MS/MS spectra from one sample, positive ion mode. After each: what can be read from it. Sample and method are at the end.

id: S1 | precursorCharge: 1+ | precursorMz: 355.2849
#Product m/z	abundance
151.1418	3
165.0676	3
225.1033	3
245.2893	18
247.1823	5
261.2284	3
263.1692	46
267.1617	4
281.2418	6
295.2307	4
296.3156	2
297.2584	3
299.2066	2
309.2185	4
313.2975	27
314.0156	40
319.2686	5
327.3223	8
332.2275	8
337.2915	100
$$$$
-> Tentative composition C21H39O4+. This scan alone may not settle the call. Some main peaks are unassigned, so the spectrum may be mixed. It comes off at 77.2 min. Collision energy 35.

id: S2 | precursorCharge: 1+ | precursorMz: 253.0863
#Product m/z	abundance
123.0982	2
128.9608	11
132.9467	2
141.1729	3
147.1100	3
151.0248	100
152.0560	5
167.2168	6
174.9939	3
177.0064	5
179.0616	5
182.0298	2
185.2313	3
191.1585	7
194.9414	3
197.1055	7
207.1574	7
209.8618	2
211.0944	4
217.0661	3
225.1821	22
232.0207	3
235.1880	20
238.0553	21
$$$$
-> Tentative composition C16H13O3+. This scan alone may not settle the call. Some main peaks are unassigned, so the spectrum may be mixed. It comes off at 77.4 min. Collision energy 35.

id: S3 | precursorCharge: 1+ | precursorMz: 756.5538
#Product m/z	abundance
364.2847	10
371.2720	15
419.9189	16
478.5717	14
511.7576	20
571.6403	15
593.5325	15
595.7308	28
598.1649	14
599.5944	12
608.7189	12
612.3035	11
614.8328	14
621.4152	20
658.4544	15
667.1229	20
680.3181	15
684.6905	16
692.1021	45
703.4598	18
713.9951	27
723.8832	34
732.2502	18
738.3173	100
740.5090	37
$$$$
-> Tentative composition C42H79NO8P+. Some main peaks are unassigned, so the spectrum may be mixed. It comes off at 77.4 min. Collision energy 35.

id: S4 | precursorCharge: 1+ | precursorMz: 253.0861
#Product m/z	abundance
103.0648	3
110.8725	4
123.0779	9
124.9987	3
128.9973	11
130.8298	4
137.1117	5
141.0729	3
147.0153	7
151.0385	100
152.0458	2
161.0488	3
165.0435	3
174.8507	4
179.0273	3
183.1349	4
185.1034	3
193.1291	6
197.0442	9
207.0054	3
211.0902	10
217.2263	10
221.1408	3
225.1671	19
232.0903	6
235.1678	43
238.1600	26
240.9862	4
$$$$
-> Tentative composition C16H13O3+. This scan alone may not settle the call. It comes off at 77.6 min. Collision energy 35.

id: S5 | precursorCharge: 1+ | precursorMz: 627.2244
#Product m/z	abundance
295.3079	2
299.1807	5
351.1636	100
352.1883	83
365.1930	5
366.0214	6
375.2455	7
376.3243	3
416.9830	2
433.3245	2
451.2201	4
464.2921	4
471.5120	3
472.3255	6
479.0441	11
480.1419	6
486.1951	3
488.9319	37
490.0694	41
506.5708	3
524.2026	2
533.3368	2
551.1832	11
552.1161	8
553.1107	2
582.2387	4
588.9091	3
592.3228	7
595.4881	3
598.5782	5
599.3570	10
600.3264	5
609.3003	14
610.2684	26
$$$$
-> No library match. Formula candidates: C24H39N2O17+, score 0.10. It comes off at 77.8 min. Collision energy 35.

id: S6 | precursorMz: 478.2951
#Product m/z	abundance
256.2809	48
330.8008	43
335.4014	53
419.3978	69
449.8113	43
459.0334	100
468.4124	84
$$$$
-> Tentative composition C23H45NO7P+. This scan alone may not settle the call. Some main peaks are unassigned, so the spectrum may be mixed. It comes off at 77.9 min. Collision energy 35.

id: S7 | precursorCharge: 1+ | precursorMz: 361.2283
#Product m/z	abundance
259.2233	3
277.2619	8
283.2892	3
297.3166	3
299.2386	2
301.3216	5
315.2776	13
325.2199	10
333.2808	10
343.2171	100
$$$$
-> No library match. Formula candidates: C24H29N2O+, score 0.30; C22H34O2P+, score 0.20. Losses from the precursor: H2O to 343.2171. It comes off at 78.0 min. Collision energy 35.

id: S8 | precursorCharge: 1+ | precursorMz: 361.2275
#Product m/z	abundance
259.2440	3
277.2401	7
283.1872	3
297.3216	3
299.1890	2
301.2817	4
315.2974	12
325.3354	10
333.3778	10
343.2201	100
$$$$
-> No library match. Formula candidates: C22H34O2P+, score 0.09. It comes off at 78.3 min. Collision energy 35.

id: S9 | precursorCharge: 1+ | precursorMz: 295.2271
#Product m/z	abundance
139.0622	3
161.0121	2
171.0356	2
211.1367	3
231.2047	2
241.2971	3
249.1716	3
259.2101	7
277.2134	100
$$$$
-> Tentative composition C18H31O3+. This scan alone may not settle the call. It comes off at 78.8 min. Collision energy 35.

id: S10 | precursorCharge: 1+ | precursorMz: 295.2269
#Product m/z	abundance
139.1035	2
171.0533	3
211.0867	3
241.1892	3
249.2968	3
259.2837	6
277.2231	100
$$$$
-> Tentative composition C18H31O3+. This scan alone may not settle the call. Some main peaks are unassigned, so the spectrum may be mixed. It comes off at 78.9 min. Collision energy 35.

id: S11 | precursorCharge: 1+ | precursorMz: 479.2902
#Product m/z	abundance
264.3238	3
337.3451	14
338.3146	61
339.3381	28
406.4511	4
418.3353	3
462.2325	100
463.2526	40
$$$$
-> Tentative composition C29H39N2O4+. Some main peaks are unassigned, so the spectrum may be mixed. It comes off at 79.2 min. Collision energy 35.

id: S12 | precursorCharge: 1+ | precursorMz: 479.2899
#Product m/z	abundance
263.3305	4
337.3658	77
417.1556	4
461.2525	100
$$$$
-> Tentative composition C29H39N2O4+. This scan alone may not settle the call. It comes off at 79.5 min. Collision energy 35.

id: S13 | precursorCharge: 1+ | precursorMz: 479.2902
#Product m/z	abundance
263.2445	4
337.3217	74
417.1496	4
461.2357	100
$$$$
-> Tentative composition C29H39N2O4+. This scan alone may not settle the call. Some main peaks are unassigned, so the spectrum may be mixed. It comes off at 79.5 min. Collision energy 35.

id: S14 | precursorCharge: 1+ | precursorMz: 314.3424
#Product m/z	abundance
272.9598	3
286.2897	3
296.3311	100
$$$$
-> Tentative composition C20H44NO+. (p = 0.85). It comes off at 79.5 min. Collision energy 35.
Annotated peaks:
296.3311 = C20H42N+ (loss of H2O)

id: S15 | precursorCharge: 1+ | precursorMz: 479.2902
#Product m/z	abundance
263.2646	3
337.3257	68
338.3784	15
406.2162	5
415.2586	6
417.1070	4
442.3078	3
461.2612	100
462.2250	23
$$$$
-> Tentative composition C29H39N2O4+. Some main peaks are unassigned, so the spectrum may be mixed. It comes off at 79.6 min. Collision energy 35.

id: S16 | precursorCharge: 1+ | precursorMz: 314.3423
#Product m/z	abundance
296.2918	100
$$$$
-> Tentative composition C20H44NO+. This scan alone may not settle the call. Some main peaks are unassigned, so the spectrum may be mixed. It comes off at 79.6 min. Collision energy 35.

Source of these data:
Listed for the study as a whole: Petroselinum crispum, blank sample
MS platform: LTQ-FT (Thermo Fisher Scientific)
Sample metadata: organism: Petroselinum crispum; tissue: root; treatment: cultivation shelf grown, 15N labeled; cultivar: Paramount
Data set: LC-MS analysis of parsley
